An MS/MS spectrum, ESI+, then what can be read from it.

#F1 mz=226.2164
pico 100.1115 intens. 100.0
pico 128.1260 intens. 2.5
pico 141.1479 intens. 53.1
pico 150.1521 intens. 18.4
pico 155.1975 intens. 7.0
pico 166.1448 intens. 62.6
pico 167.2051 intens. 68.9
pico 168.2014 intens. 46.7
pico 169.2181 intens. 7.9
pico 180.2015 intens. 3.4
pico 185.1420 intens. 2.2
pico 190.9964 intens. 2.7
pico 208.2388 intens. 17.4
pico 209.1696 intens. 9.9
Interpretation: Ion formula probably C14H28NO+. A better scan would help confirm this. Some main peaks are unassigned, so the spectrum may be mixed. tR 1740 s.

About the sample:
MS platform: LTQ Velos ETD
Method: LC-MS/MS lipidomics, positive mode
Run type: pooled QC
Study: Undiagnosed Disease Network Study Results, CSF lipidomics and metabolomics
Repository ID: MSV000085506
